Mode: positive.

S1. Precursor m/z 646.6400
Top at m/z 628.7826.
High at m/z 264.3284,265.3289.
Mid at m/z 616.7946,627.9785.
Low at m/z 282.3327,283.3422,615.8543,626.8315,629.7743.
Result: Likely inorganic or metal-containing ion. RT 65.2 min.

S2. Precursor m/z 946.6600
Top at m/z 356.1296 [C23H18NO3+],357.0847 [C18H15NO7+•].
Mid at m/z 258.1050 [C19H14O+•],259.1032 [C8H19O9+],358.0698 [C21H12NO5+].
Low at m/z 232.0831,260.0831,677.5117.
Result: Tentatively the lipid Hex2Cer 42:6;O2 (C54H93NO13, [M+H-H2O]+). RT 62.6 min.

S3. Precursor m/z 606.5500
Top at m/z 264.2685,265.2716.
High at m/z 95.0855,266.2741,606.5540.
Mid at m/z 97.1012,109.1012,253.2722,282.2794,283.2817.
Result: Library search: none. No confident formula. Fragments with one fitting formula: 109.1012 C8H13+, 97.1012 C7H13+, 95.0855 C7H11+. RT 64.5 min.

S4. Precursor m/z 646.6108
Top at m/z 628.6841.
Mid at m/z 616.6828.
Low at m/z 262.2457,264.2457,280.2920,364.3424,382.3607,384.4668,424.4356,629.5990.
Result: The ion is C42H80NO3+. This scan alone may not settle the call. Much of the strong signal is not assigned to this ion. RT 63.9 min.

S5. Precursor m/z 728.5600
Top at m/z 390.2999 [C24H40NO3+].
High at m/z 339.3351.
Mid at m/z 364.2957 [C19H43NO3P+],365.3432 [C24H45O2+],710.6973.
Low at m/z 391.2934,392.3289,462.3601,587.6002,596.8292.
Result: Likely formula C41H78NO7P ([M+H]+, ion C41H79NO7P+). Likely class: Glycerophospholipids. This scan alone may not settle the call. RT 62.6 min.

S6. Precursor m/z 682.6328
Top at m/z 264.2686 [C18H34N+],282.2791 [C18H36NO+].
High at m/z 300.2896 [C18H38NO2+].
Mid at m/z 95.0856 [C7H11+],109.1012 [C8H13+],252.2684 [C17H34N+],265.2525 [C18H33O+],270.2790 [C17H36NO+],646.6127 [C42H80NO3+],664.6232 [C42H82NO4+].
Result: Tentatively the lipid Cer 42:1;O4 (C42H83NO5, [M+H]+). RT 62.2 min.

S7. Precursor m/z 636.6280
Top at m/z 618.6178 [C41H80NO2+].
High at m/z 266.2843 [C18H36N+],284.2947 [C18H38NO+].
Mid at m/z 281.2474 [C18H33O2+],302.3054 [C18H40NO2+],337.3096 [C22H41O2+],600.6077 [C41H78NO+],636.6293 [C41H82NO3+ precursor].
Low at m/z 95.0855,352.3577.
Result: Tentatively the lipid Cer 41:1;O2 (C41H81NO3, [M+H]+). RT 64.0 min.

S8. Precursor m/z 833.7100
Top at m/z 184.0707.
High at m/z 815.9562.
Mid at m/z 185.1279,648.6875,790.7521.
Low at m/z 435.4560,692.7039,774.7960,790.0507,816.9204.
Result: Ion formula probably C47H98N2O7P+. RT 64.7 min.

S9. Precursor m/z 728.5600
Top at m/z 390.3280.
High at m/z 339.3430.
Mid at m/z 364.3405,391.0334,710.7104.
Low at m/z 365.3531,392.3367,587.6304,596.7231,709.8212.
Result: Ion formula probably C41H79NO7P+. This scan alone may not settle the call. RT 63.7 min.

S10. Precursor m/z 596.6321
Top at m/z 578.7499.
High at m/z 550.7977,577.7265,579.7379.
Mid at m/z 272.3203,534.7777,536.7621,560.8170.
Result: Likely inorganic or metal-containing ion. RT 65.2 min.

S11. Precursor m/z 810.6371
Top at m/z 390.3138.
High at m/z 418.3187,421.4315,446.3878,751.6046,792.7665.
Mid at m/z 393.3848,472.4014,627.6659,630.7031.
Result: Tentatively the lipid PE 42:2 (C47H90NO8P, [M+H-H2O]+). RT 64.4 min.

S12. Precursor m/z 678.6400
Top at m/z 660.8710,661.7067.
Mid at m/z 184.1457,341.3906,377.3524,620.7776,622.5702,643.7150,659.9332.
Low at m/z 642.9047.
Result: Likely inorganic or metal-containing ion. RT 64.3 min.

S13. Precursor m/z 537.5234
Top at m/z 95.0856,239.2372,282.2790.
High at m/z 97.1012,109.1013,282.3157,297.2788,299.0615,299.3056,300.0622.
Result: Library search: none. No confident formula. Fragments with one fitting formula: 109.1013 C8H13+, 97.1012 C7H13+, 95.0856 C7H11+. RT 63.9 min.

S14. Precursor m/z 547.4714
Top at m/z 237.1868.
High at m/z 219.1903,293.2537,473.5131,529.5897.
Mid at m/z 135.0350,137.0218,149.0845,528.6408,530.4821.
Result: The ion is C35H63O4+. This scan alone may not settle the call. RT 65.3 min.

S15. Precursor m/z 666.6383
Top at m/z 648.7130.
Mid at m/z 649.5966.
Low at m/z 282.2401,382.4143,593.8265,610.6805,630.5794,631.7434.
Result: The ion is C42H84NO4+. This scan alone may not settle the call. Much of the strong signal is not assigned to this ion. RT 65.1 min.

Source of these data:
Source: Homo sapiens
Instrument: LTQ Orbitrap Velos
This injection: material: primary human airway epithelial cells; extract: MPLEx chloroform/methanol, lipid phase; time: 12 h; method: lipidomics, positive mode, LC-MS/MS, LTQ Orbitrap Velos; treatment: icMERS-CoV infection
Study: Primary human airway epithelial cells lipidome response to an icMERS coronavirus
